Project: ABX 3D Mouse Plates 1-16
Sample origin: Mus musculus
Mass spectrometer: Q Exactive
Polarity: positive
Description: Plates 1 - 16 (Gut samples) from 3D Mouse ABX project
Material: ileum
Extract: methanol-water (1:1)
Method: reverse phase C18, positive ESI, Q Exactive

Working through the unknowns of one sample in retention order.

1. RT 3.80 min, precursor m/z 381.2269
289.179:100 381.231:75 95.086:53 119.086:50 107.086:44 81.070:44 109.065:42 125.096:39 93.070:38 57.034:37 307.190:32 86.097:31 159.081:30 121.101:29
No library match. Formula: undetermined. Fragments with one fitting formula: 125.096 C8H13O+, 121.101 C9H13+, 119.086 C9H11+, 109.065 C7H9O+, 107.086 C8H11+, 95.086 C7H11+, 93.070 C7H9+, 86.097 C5H12N+, 81.070 C6H9+, 57.034 C3H5O+.

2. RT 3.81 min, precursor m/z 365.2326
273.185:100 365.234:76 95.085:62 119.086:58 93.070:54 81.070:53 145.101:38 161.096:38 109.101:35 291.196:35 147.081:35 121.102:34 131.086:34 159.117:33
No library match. Formula: undetermined. Fragments with one fitting formula: 159.117 C12H15+, 145.101 C11H13+, 131.086 C10H11+, 121.102 C9H13+, 119.086 C9H11+, 109.101 C8H13+, 95.085 C7H11+, 93.070 C7H9+, 81.070 C6H9+.

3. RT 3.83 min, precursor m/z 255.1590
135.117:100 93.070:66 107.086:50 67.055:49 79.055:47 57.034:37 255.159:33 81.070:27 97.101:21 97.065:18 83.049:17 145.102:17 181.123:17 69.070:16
C14H23O4+; most likely C14H22O4 as [M+H]+. No structure assigned. (p = 0.72).
Fragment ions: 255.159: C14H23O4+ precursor; 181.123: C11H17O2+ loss of C3H6O2; 145.102: C11H13+ loss of C3H10O4; 135.117: C10H15+ loss of C4H8O4; 107.086: C8H11+ loss of C6H12O4; 97.101: C7H13+ loss of C7H10O4; 97.065: C6H9O+ loss of C8H14O3; 93.070: C7H9+ loss of C7H14O4; 83.049: C5H7O+ loss of C9H16O3; 81.070: C6H9+ loss of C8H14O4; 79.055: C6H7+ loss of C8H16O4; 69.070: C5H9+ loss of C9H14O4; 67.055: C5H7+ loss of C9H16O4; 57.034: C3H5O+ loss of C11H18O3

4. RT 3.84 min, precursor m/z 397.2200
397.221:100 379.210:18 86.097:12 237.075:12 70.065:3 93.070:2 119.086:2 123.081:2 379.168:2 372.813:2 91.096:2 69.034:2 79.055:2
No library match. Formula: undetermined. Mass differences fit H2O to 379.210. Fragments with one fitting formula: 123.081 C8H11O+, 119.086 C9H11+, 93.070 C7H9+, 86.097 C5H12N+, 79.055 C6H7+, 70.065 C4H8N+, 69.034 C4H5O+.

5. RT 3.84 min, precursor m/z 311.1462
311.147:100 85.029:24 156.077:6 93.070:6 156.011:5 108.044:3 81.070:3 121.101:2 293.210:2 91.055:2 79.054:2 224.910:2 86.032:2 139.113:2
Tentative composition C14H24NaO6+. The call may need more than this one scan. (p = 0.66).
Fragment ions: 311.147: C14H24NaO6+ precursor; 139.113: C9H15O+ loss of C5H9NaO5; 121.101: C9H13+ loss of C5H11NaO6; 93.070: C7H9+; 91.055: C7H7+; 85.029: C4H5O2+; 81.070: C6H9+; 79.054: C6H7+

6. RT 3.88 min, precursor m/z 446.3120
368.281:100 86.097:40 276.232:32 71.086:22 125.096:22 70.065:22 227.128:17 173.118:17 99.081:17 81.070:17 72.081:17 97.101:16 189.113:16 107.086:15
Tentative composition C23H44NO7+. Another ion of the same compound would help confirm this. (p = 0.69).
Fragment ions: 368.281: C21H38NO4+ loss of C2H6O3; 227.128: C12H19O4+; 189.113: C9H17O4+; 173.118: C9H17O3+; 125.096: C8H13O+; 107.086: C8H11+; 99.081: C6H11O+; 97.101: C7H13+; 86.097: C5H12N+; 81.070: C6H9+; 72.081: C4H10N+; 71.086: C5H11+; 70.065: C4H8N+

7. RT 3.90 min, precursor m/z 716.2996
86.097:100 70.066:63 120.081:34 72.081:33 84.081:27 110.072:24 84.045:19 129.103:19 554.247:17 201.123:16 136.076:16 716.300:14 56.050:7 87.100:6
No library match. Formula: undetermined. Mass differences fit C6H10O5 to 554.247. Fragments with one fitting formula: 136.076 C8H10NO+, 129.103 C6H13N2O+, 120.081 C8H10N+, 110.072 C5H8N3+, 86.097 C5H12N+, 84.081 C5H10N+, 84.045 C4H6NO+, 72.081 C4H10N+, 70.066 C4H8N+, 56.050 C3H6N+.

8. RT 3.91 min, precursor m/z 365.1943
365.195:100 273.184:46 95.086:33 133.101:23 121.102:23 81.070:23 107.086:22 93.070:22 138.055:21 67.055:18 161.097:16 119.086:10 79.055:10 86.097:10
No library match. Formula: undetermined. Fragments with one fitting formula: 138.055 C7H8NO2+, 133.101 C10H13+, 121.102 C9H13+, 119.086 C9H11+, 107.086 C8H11+, 95.086 C7H11+, 93.070 C7H9+, 86.097 C5H12N+, 81.070 C6H9+, 79.055 C6H7+, 67.055 C5H7+.
